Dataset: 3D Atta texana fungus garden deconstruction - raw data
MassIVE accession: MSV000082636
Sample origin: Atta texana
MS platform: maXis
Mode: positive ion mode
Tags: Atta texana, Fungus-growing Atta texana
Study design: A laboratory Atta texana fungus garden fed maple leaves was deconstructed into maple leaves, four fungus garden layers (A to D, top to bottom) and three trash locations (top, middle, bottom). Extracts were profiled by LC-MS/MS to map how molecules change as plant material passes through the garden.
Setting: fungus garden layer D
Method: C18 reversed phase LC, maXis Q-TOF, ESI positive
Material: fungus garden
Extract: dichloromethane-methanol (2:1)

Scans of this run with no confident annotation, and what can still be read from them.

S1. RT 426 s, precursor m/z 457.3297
253.1588   25 [C18H21O+] | 229.1599   24 | 203.1783   34 [C15H23+] | 201.1614   27 | 199.1461   27 | 199.1106   24 [C14H15O+] | 189.1665   55 | 189.1278   27 [C13H17O+] | 187.1473   32 [C14H19+] | 185.1334   26
177.1628   37 [C13H21+] | 176.1504   23 | 175.1475   44 [C13H19+] | 173.1318   26 [C13H17+] | 171.1165   25 [C13H15+] | 163.1468   37 | 161.1308   41 | 161.0957   24 [C11H13O+] | 159.1161   31 [C12H15+] | 153.0535   45
149.1307   64 | 147.1166   83 [C11H15+] | 145.0990   25 | 137.1329   24 [C10H17+] | 137.0592   33 [C8H9O2+] | 135.1165   76 [C10H15+] | 135.0441   100 [C8H7O2+] | 133.1002   68 [C10H13+] | 131.0840   38 | 121.1001   48
119.0852   43 [C9H11+] | 109.1010   50 [C8H13+] | 109.0652   92 [C7H9O+] | 107.0858   64 [C8H11+] | 105.0727   69 | 95.0860   72 [C7H11+]
Which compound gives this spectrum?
Ion formula C29H45O4+; adduct and structure open. A better scan would help confirm this.

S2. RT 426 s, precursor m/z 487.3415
485.3238   7 | 471.3426   8 | 470.3325   31 | 469.3300   100 [C30H45O4+] | 441.3277   3 | 440.3231   4 | 439.3158   7 | 427.3147   3 | 424.3274   6 | 423.3242   30 [C29H43O2+]
409.3133   3 | 405.3127   2 | 381.3156   10 [C27H41O+] | 381.2821   4 | 354.2877   2 | 345.2072   3 | 340.2773   3 | 285.1903   3 | 273.1834   2 | 203.1792   4
201.1251   3 | 191.1825   4 | 181.1181   3 | 177.1223   3 | 175.1463   4 | 175.1129   3 | 165.0888   3 | 161.1345   2 | 153.0924   3 | 149.1340   6
149.0969   3 | 137.1305   5 | 121.1020   3 | 119.0869   3 | 109.0990   3 | 107.0882   3
Identity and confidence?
Ion formula C30H47O5+; adduct and structure open. A better scan would help confirm this.

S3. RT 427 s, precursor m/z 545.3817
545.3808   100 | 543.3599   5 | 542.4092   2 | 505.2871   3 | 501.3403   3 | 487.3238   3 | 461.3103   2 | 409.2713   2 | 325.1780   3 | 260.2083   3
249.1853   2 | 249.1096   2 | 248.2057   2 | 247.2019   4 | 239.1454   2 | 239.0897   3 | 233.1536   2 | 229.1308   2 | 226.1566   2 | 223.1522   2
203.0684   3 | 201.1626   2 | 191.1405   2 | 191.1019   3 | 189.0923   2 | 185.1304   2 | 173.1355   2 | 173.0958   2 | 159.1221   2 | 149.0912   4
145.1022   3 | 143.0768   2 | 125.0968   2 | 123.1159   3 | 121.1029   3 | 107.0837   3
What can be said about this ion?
Ion formula probably C33H53O6+. A better scan would help confirm this.

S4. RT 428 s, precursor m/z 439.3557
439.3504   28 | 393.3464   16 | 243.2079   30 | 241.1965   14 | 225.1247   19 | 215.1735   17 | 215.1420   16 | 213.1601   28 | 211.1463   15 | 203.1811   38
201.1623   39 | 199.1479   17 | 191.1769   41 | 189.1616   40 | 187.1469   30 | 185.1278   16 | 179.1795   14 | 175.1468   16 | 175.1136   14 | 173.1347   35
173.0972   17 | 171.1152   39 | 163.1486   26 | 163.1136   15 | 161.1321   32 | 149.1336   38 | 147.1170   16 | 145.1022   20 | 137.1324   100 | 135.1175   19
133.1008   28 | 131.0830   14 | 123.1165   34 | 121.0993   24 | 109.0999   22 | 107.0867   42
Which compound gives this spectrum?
Ion formula C30H47O2+; adduct and structure open.

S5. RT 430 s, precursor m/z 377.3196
377.3209   66 [C28H41+ (precursor)] | 293.2225   3 | 253.1949   9 [C19H25+] | 252.1891   4 | 251.1801   7 [C19H23+] | 237.1635   4 | 225.1606   3 | 213.1654   3 | 211.1518   5 | 209.1310   4
199.1467   2 | 198.1331   2 | 197.1323   10 [C15H17+] | 185.1308   6 | 183.1172   4 [C14H15+] | 173.1326   3 | 171.1176   13 [C13H15+] | 160.1201   7 | 159.1165   61 [C12H15+] | 158.1055   9
157.1012   100 [C12H13+] | 155.0847   4 | 149.1335   15 | 147.1154   2 | 144.0926   3 | 142.0777   11 [C11H10+•] | 135.1185   4 | 123.1170   2 | 121.1019   5 | 109.1009   2
107.0853   6 [C8H11+] | 95.0863   3
Which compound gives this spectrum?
Ion formula probably C28H41+.

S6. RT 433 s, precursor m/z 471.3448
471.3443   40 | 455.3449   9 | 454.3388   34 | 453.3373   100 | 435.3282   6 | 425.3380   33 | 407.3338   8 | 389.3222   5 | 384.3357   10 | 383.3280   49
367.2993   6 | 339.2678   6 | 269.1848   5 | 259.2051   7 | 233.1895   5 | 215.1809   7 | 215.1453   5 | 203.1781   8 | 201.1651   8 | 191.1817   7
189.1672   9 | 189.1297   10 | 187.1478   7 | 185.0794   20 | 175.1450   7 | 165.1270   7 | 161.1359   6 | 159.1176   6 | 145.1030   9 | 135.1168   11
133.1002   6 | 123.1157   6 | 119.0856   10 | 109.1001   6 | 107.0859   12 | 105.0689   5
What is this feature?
Ion formula C30H47O4+; adduct and structure open. A better scan would help confirm this.

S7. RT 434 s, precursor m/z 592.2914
592.2906   28 [C35H38N5O4+ (precursor)] | 561.2664   5 | 560.2648   13 [C34H34N5O3+] | 551.2619   3 | 534.2739   5 | 533.2737   35 | 532.2709   100 [C33H34N5O2+] | 515.2473   3 | 504.2709   2 | 503.2448   5 [C32H31N4O2+]
488.2806   3 | 487.2607   5 | 473.2322   5 [C31H29N4O+] | 461.2308   3 | 460.2214   2 | 409.3476   2 | 184.0736   3
What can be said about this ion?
Likely formula C35H37N5O4 ([M+H]+, ion C35H38N5O4+). Class: Tetrapyrroles and derivatives.

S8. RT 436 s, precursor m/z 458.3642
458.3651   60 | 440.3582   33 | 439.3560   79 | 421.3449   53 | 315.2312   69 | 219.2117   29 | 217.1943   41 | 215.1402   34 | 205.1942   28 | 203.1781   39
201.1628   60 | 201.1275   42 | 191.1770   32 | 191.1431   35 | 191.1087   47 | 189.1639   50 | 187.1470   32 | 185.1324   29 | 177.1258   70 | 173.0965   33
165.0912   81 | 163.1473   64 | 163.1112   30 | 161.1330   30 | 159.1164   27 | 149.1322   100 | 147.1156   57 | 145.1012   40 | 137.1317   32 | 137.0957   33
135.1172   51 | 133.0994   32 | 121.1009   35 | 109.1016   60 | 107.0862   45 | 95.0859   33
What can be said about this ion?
By mass alone: 163.1473 C12H19+, 161.1330 C12H17+, 159.1164 C12H15+, 149.1322 C11H17+, 145.1012 C11H13+, 137.1317 C10H17+, 135.1172 C10H15+, 109.1016 C8H13+, 107.0862 C8H11+, 95.0859 C7H11+. No confident formula. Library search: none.

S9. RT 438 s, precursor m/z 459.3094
440.3611   10 | 439.3560   20 | 422.3497   11 | 421.3440   24 | 409.3455   17 | 316.2353   25 | 315.2314   92 [C21H31O2+] | 245.1532   27 [C16H21O2+] | 231.1358   12 | 227.1439   13 [C16H19O+]
219.2107   40 [C16H27+] | 219.1387   10 [C14H19O2+] | 215.1409   12 | 203.1424   11 [C14H19O+] | 199.1467   17 | 191.1070   28 [C12H15O2+] | 185.1324   19 [C14H17+] | 185.0949   9 | 173.1322   9 [C13H17+] | 173.0968   12 [C12H13O+]
171.1150   10 | 165.0897   11 | 163.1470   22 | 159.1161   12 [C12H15+] | 150.1361   9 | 149.1322   100 [C11H17+] | 147.1170   21 [C11H15+] | 145.1011   20 [C11H13+] | 143.0846   9 [C11H11+] | 135.1164   21 [C10H15+]
133.1022   12 | 131.0851   11 [C10H11+] | 123.1171   12 [C9H15+] | 121.1002   20 | 119.0854   9 [C9H11+] | 107.0855   17 [C8H11+]
Identity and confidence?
Likely formula C28H42O5 ([M+H]+, ion C28H43O5+).
Possible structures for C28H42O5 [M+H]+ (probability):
- Chaxine B, CC(C)C(C)C=CC(C)C1CCC2C(=CC(=O)OC3(C)CCC(O)CC3=O)C(=O)CCC21C, p=19%
- other, p=81%

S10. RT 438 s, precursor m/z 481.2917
481.2918   100 [C28H42NaO5+ (precursor)] | 479.3515   5 | 396.2472   2 | 373.2384   2 | 356.2284   16 | 355.2232   67 [C21H32NaO3+] | 175.1105   1 | 161.1300   1 | 95.0856   1
Identity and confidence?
Likely formula C28H42O5 ([M+Na]+, ion C28H42NaO5+). Class: Prenol lipids.
Possible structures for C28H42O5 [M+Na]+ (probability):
- Chaxine B, CC(C)C(C)C=CC(C)C1CCC2C(=CC(=O)OC3(C)CCC(O)CC3=O)C(=O)CCC21C, p=30%
- CC(C)C(C)C=CC(C)C1CCC2C(=CC(=O)OC3CCC(C)(O)C(=O)C3)C(=O)CCC21C, p=5%
- other, p=65%

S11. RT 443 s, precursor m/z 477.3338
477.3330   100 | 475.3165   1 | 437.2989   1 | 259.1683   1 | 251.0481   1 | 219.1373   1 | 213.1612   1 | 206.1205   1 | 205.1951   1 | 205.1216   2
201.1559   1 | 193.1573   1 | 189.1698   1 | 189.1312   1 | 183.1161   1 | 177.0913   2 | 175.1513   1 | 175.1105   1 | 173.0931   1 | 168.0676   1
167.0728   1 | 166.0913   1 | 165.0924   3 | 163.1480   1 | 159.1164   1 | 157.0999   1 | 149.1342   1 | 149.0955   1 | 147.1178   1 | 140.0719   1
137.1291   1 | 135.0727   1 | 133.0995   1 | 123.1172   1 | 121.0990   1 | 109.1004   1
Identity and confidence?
Ion formula probably C30H46NaO3+. A better scan would help confirm this.

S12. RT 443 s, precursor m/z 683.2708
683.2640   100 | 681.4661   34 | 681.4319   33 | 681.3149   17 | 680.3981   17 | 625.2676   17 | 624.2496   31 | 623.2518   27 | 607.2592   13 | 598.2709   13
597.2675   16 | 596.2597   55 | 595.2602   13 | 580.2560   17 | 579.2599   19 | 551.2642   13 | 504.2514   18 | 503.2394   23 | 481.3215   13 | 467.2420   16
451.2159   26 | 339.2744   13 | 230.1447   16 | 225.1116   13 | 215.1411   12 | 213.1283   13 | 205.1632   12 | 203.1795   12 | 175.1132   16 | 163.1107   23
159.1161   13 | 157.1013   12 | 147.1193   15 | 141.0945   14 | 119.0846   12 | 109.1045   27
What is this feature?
Mass differences fit C2H4O2 to 623.2518. By mass alone: 159.1161 C12H15+, 157.1013 C12H13+, 119.0846 C9H11+. No confident formula. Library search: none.

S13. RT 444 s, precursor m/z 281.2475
263.2324   22 | 246.2323   13 | 245.2254   49 [C18H29+] | 221.2211   18 | 219.2126   10 | 189.1640   36 | 181.1569   15 | 179.1464   14 | 177.1636   16 [C13H21+] | 175.1485   36
163.1505   14 | 161.1330   40 | 151.1514   12 | 151.1127   18 | 149.1321   19 [C11H17+] | 148.1163   10 | 147.1177   86 [C11H15+] | 137.1344   12 | 137.0967   24 [C9H13O+] | 135.1164   48 [C10H15+]
134.1060   13 | 133.1010   80 [C10H13+] | 123.1167   25 [C9H15+] | 123.0787   17 | 122.1067   11 | 121.1010   52 | 119.0848   61 [C9H11+] | 111.1199   16 | 110.1051   14 | 109.1004   100 [C8H13+]
109.0631   14 | 107.0859   59 [C8H11+] | 105.0704   99 [C8H9+] | 97.1014   27 [C7H13+] | 97.0648   23 [C6H9O+] | 95.0865   80
What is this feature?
Likely formula C18H32O2 ([M+H]+, ion C18H33O2+).

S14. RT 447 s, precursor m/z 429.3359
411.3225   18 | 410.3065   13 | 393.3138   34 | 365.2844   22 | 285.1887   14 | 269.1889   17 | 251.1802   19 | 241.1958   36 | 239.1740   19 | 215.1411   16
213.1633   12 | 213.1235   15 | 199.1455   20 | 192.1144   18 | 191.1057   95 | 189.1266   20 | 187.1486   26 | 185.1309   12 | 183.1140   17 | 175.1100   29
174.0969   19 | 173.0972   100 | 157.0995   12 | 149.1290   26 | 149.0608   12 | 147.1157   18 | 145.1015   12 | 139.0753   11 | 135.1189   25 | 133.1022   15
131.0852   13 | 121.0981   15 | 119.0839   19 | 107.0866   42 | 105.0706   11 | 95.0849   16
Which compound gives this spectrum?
Ion formula C28H45O3+; adduct and structure open. A better scan would help confirm this.

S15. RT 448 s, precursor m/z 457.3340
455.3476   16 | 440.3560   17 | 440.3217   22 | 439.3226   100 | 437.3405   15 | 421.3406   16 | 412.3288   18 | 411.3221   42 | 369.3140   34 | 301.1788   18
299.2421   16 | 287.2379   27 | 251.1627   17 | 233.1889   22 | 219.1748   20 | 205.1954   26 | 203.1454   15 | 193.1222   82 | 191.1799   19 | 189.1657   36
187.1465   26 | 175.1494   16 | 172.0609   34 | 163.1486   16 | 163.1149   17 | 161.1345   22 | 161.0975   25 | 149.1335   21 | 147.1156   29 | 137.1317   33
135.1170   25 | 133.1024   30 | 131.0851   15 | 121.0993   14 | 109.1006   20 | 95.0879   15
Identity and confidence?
Ion formula probably C26H49O4S+.

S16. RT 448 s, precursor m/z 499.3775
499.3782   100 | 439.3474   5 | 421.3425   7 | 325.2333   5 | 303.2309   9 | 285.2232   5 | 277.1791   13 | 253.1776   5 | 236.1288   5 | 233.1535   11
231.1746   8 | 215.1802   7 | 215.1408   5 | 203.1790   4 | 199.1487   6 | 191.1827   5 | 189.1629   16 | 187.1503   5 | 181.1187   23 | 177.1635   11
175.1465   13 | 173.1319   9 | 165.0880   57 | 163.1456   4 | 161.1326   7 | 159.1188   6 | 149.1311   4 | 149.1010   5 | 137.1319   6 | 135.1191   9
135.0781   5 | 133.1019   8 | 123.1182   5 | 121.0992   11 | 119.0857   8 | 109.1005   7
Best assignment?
Ion formula probably C32H51O4+.
